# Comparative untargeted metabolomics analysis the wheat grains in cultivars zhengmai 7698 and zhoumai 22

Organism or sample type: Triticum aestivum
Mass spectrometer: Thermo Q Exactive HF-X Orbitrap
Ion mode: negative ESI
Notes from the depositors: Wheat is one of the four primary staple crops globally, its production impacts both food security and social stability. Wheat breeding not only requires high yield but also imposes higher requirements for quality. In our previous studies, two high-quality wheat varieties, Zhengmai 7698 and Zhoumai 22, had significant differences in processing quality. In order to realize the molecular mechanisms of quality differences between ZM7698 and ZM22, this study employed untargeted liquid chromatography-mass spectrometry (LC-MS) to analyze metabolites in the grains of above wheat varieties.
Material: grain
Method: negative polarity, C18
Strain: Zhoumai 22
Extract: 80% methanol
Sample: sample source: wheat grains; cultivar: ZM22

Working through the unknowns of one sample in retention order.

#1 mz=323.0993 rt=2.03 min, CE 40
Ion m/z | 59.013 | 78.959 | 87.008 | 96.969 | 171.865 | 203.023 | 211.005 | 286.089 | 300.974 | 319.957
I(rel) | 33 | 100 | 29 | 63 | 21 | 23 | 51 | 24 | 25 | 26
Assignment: Best ion formula, uncertain: C12H19O10-. A better scan would help confirm this. Much of the strong signal is not assigned to this ion. The spectrum may be mixed.

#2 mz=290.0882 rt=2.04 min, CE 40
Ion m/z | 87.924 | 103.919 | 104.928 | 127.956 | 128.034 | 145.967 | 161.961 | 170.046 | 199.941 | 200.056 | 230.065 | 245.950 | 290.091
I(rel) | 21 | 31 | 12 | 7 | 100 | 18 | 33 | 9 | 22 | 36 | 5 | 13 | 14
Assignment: C11H16NO8-; most likely C11H17NO8 as [M-H]-. No structure assigned. The spectrum may be mixed.

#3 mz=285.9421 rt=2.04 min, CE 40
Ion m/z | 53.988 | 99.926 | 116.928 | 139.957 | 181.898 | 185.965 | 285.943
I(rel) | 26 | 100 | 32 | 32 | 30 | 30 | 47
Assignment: Likely inorganic or metal-containing ion. Confidence 0.80.

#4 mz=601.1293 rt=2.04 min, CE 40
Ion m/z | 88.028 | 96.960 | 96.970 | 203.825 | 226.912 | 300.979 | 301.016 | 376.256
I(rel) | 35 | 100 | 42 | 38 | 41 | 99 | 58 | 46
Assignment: Likely inorganic or metal-containing ion. Confidence 0.65.

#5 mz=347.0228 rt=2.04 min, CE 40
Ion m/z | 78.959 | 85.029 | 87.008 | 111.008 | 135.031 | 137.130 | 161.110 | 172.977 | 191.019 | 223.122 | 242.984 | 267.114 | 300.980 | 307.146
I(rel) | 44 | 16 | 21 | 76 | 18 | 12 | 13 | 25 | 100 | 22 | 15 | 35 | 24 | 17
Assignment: No formula scored well. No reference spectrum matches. The spectrum may be mixed.

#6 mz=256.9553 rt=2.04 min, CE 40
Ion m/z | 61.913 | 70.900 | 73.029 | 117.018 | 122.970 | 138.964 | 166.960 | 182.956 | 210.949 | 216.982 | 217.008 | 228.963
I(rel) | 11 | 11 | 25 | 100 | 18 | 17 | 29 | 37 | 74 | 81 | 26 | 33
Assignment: Likely inorganic or metal-containing ion. Confidence 0.80. The spectrum may be mixed.

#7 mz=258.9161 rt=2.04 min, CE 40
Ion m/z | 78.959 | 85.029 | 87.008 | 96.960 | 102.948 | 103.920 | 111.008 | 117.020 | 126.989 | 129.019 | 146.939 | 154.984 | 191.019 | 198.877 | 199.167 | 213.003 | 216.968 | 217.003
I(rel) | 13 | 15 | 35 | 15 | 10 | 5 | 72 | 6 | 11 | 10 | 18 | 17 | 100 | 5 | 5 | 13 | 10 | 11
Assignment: Likely inorganic or metal-containing ion. A better scan would help confirm this. Confidence 0.78. The spectrum may be mixed.

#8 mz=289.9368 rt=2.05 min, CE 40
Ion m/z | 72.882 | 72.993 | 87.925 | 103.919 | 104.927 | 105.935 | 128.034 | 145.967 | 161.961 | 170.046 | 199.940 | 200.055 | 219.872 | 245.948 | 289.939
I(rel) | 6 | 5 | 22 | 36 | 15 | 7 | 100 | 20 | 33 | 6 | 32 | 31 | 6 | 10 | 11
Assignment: Likely inorganic or metal-containing ion. Confidence 0.80.

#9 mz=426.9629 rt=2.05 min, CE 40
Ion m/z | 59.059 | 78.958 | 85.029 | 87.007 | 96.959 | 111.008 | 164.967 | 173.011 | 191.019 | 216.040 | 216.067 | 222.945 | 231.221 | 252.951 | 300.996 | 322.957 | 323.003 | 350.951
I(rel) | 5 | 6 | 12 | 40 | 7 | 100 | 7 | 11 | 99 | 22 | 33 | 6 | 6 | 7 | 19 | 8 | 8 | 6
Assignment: No formula scored well. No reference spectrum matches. The spectrum may be mixed.

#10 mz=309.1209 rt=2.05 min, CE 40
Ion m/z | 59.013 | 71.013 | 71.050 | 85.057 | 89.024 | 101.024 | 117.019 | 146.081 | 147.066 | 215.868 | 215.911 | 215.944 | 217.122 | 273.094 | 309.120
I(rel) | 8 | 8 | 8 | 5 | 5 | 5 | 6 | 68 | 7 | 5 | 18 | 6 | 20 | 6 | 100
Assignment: Formula candidates: C13H17N4O5- 0.12. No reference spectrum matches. The spectrum may be mixed.

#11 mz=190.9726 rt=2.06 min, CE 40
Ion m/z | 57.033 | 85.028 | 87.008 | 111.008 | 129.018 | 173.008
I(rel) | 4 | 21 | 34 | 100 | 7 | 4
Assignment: No formula scored well. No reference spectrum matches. The spectrum may be mixed.

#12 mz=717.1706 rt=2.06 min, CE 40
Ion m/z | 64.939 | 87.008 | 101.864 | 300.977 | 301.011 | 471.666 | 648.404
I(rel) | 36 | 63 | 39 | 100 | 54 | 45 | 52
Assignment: Best ion formula, uncertain: C24H36F3O21-. Another ion of the same compound would help confirm this. Confidence 0.77.
Peak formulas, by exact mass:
- m/z 87.008 C3H3O3-

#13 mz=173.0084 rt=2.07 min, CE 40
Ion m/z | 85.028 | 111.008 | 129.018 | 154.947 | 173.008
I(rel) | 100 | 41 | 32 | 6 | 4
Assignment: Likely Aconitic acid, O=C(O)C=C(CC(=O)O)C(=O)O (C6H6O6, [M-H]-). Confidence 0.87.
Peak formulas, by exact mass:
- m/z 85.028 C4H5O2- (C2O4 lost)
- m/z 111.008 C5H3O3- (CH2O3 lost)
- m/z 129.018 C5H5O4- (CO2 lost)
- m/z 173.008 C6H5O6- (precursor)
Ranked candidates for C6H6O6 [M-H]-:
- Aconitic acid, O=C(O)C=C(CC(=O)O)C(=O)O (0.87)
- other (0.13)

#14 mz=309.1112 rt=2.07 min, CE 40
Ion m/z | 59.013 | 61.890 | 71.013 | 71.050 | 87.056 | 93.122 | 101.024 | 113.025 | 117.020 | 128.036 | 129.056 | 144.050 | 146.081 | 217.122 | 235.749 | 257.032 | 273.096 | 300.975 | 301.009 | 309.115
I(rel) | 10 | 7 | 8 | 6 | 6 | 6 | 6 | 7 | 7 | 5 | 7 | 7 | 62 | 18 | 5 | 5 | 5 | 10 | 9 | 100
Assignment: No formula scored well. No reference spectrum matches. The spectrum may be mixed.

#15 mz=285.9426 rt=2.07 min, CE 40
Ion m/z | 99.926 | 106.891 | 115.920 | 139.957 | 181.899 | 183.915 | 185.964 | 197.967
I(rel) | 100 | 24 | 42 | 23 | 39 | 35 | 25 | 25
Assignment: Likely inorganic or metal-containing ion. Confidence 0.80.

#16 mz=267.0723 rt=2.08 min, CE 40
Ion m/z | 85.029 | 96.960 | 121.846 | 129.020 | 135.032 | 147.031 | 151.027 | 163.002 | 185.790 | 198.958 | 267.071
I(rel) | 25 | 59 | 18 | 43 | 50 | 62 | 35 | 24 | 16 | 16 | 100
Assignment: The ion is C9H15O9-. A better scan would help confirm this.

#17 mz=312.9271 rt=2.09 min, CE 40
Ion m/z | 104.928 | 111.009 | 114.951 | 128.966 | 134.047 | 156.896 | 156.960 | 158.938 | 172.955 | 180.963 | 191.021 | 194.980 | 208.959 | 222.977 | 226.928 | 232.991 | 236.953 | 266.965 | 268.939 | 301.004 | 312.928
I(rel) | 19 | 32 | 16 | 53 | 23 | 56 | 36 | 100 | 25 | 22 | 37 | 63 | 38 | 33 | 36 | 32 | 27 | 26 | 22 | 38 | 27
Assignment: Likely inorganic or metal-containing ion. Confidence 0.80. The spectrum may be mixed.

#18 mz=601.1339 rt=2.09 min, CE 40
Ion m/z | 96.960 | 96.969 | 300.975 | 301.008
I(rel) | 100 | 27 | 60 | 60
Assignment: Likely inorganic or metal-containing ion. Confidence 0.80.

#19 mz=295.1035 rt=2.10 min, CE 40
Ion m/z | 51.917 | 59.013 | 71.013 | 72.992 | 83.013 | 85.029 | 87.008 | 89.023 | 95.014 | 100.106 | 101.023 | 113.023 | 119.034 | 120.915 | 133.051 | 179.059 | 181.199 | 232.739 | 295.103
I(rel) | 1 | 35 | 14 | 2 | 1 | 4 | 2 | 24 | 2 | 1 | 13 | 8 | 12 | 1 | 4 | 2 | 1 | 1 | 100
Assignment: No formula scored well. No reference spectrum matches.

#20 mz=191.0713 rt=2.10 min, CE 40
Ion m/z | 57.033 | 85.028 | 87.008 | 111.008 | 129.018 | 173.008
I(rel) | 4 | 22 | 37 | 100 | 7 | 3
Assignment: No formula scored well. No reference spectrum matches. The spectrum may be mixed.

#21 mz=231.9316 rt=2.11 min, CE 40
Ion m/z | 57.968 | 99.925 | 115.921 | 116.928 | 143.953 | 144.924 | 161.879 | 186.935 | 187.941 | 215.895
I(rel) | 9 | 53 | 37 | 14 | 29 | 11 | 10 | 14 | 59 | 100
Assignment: Likely inorganic or metal-containing ion. Confidence 0.65.

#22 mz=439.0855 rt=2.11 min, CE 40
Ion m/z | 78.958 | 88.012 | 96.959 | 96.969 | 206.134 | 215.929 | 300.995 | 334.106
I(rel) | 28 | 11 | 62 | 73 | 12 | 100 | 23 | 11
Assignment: Likely inorganic or metal-containing ion. Confidence 0.65. The spectrum may be mixed.
